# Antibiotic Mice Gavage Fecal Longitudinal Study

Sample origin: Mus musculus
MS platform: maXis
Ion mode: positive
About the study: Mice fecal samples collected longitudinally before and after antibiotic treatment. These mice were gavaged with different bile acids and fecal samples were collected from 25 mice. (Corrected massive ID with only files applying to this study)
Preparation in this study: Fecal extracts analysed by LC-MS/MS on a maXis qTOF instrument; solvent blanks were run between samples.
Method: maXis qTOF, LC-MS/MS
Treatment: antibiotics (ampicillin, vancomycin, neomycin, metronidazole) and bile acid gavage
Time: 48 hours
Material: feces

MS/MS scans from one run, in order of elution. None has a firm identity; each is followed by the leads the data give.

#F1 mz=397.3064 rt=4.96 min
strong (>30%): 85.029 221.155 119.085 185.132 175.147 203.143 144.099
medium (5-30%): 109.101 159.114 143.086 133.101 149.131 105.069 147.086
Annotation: By mass alone: 133.101 C10H13+, 119.085 C9H11+, 109.101 C8H13+, 85.029 C4H5O2+. Formula: undetermined. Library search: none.

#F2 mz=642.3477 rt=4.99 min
strong (>30%): 466.317 [C26H44NO6+ loss of C6H8O6]
medium (5-30%): 305.212 [C19H29O3+] 467.319 642.349 [C32H52NO12+ precursor] 407.237 306.210 85.028 [C4H5O2+] 408.241
weak (<5%): 323.230 149.059 [C9H9O2+] 177.085 145.103 177.053 263.142
Annotation: Likely formula C32H51NO12 ([M+H]+, ion C32H52NO12+).
Chance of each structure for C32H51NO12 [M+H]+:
C[N+](C)(C)CC(CC(=O)[O-])OC(=O)CCCCCCCCCCCCc1cc(O)cc(OC2OC(C(=O)O)C(O)C(O)C2O)c1 (in silico) (0.16)
something else (0.84)

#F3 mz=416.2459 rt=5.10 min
strong (>30%): 230.120 [C11H20NO2S+ loss of C10H18O3] 132.012 187.079 [C9H15O2S+]
medium (5-30%): 184.115 [C10H18NS+] 231.124 302.142 [C14H24NO4S+ loss of C7H14O] 107.085 [C8H11+] 131.017 [C5H7O2S+] 81.070 [C6H9+] 125.095 188.081 86.005 142.084 259.101
Annotation: Tentative composition C21H38NO5S+. A better scan would help confirm this.

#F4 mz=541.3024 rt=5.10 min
strong (>30%): 251.175 [C14H23N2O2+] 138.092 [C8H12NO+] 279.169 [C15H23N2O3+]
medium (5-30%): 426.241 207.149 [C12H19N2O+] 116.071 [C5H10NO2+] 263.138 [C14H19N2O3+] 252.178 235.143 [C13H19N2O2+] 439.297 457.310 120.077 [C3H10N3O2+] 280.175 [C12H26NO6+] 140.108
Annotation: Tentative composition C29H41N4O6+. A better scan would help confirm this.

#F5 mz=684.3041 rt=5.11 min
strong (>30%): 191.106 [C12H15O2+] 151.075 [C9H11O2+] 508.270 358.205 126.023
medium (5-30%): 234.077 222.079 [C8H16NO4S+] 247.094 135.119 383.256 [C25H35O3+] 509.277 [C24H45O9S+ loss of C9H5NO3] 205.128 177.094 [C8H17O2S+] 217.085 [C13H13O3+]
Annotation: Tentative composition C33H50NO12S+.
Chance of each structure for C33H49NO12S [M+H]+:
CC(=CCCC1(C)CCc2cc(OC3OC(C(=O)O)C(O)C(O)C3O)c(C)c(C)c2O1)CCC=C(C)CCC(=O)NCCS(=O)(=O)O (in silico) (0.14)
something else (0.86)

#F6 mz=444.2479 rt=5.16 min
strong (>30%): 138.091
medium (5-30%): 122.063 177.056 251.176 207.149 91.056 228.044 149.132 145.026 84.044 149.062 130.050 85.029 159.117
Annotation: By mass alone: 159.117 C12H15+, 149.132 C11H17+, 138.091 C8H12NO+, 130.050 C5H8NO3+, 85.029 C4H5O2+, 84.044 C4H6NO+. Formula: undetermined. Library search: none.

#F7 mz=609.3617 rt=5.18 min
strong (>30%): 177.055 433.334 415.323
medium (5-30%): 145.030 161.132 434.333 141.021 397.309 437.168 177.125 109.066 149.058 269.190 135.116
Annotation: By mass alone: 161.132 C12H17+, 135.116 C10H15+. Formula: undetermined. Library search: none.

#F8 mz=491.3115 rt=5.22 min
strong (>30%): 255.171 [C13H23N2O3+] 183.185 [C11H23N2+] 130.085 [C6H12NO2+] 84.080 [C5H10N+] 473.298 [C27H41N2O5+ loss of H2O] 128.105 327.187 404.228 [C22H32N2O5+•]
medium (5-30%): 128.070 [C6H10NO2+] 131.088 192.139 [C12H18NO+] 360.220 [C24H28N2O+•] 389.209 256.172
Annotation: Tentative composition C27H43N2O6+.
Chance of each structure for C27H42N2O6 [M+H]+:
CC12CCC(=O)C=C1CCC1C2C(O)CC2(C)C1CCC2(O)C(=O)COC(=O)C(N)CCCCN (0.21)
something else (0.79)

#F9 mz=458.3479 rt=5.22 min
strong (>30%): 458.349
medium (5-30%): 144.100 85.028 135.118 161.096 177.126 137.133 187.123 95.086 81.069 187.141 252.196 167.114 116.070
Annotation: By mass alone: 116.070 C5H10NO2+, 95.086 C7H11+, 85.028 C4H5O2+, 81.069 C6H9+. Formula: undetermined. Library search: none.

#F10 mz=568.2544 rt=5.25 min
strong (>30%): 429.224 [C23H34NaO6+ loss of C3H9NO3S]
medium (5-30%): 430.228 345.204 [C19H30NaO4+] 120.083 [C5H14NS+] 233.161 147.117 [C11H15+] 159.115 439.298 116.077 308.104 205.123 375.145 [C15H28NaO7S+ loss of C11H15NO2] 382.233 [C22H33NNaO3+ loss of C4H10O6S] 151.083
Annotation: Likely formula C26H43NO9S ([M+Na]+, ion C26H43NNaO9S+). Another ion of the same compound would help confirm this.

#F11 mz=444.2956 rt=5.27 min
strong (>30%): 130.050 [C5H8NO3+] 148.061 [C5H10NO4+] 102.055 [C4H8NO2+]
medium (5-30%): 84.043 [C4H6NO+] 177.055 [C10H9O3+] 95.087 121.104 107.083 105.070 [C8H9+] 109.101 [C8H13+] 119.088 173.139 110.069 85.029
Annotation: [M+H]+ of C23H41NO7; a weak lead is 2-(17-carboxyheptadecanoylamino)pentanedioic acid, O=C(O)CCCCCCCCCCCCCCCCC(=O)NC(CCC(=O)O)C(=O)O or something close to it.
Chance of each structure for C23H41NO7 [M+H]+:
2-(17-carboxyheptadecanoylamino)pentanedioic acid, O=C(O)CCCCCCCCCCCCCCCCC(=O)NC(CCC(=O)O)C(=O)O (0.17)
O=C(O)CCC(NC(=O)CCCCCCCC1OC1CCCCCCCCO)C(=O)O (in silico) (0.05)
CCCCCCC(O)CC1OC1CCCCCCCC(=O)NC(CCC(=O)O)C(=O)O (in silico) (0.04)
something else (0.74)

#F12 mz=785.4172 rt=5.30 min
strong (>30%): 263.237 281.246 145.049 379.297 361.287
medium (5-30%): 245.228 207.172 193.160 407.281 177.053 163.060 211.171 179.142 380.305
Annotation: Likely formula C36H64O18 ([M+H]+, ion C36H65O18+).

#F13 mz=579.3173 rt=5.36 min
strong (>30%): 289.190 [C17H25N2O2+] 176.107 [C11H14NO+] 317.185 [C18H25N2O3+] 290.194 263.139 [C14H19N2O3+]
medium (5-30%): 120.081 [C8H10N+] 188.142 [C13H18N+] 169.133 [C9H17N2O+] 116.073 245.163 132.079 203.116 158.096 [C11H12N+] 126.126
Annotation: Likely formula C32H42N4O6 ([M+H]+, ion C32H43N4O6+).

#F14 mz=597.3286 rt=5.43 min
strong (>30%): 238.086 [C15H12NO2+] 210.090 [C14H12NO+] 323.176
medium (5-30%): 256.095 [C15H14NO3+] 239.092 351.174 324.175 211.096 228.105 86.097 [C5H12N+] 229.152 257.102
weak (<5%): 369.176 [C16H25N4O6+] 352.167
Annotation: Tentative composition C32H45N4O7+. Another ion of the same compound would help confirm this.

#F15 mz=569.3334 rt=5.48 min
strong (>30%): 200.106 [C13H14NO+] 313.185 [C14H25N4O4+]
medium (5-30%): 341.182 [C15H25N4O5+] 201.110 314.190 156.075 116.069 [C5H10NO2+] 184.140 228.110 199.150 141.019 313.148
weak (<5%): 277.175 [C12H25N2O5+] 104.108
Annotation: Tentative composition C31H45N4O6+.
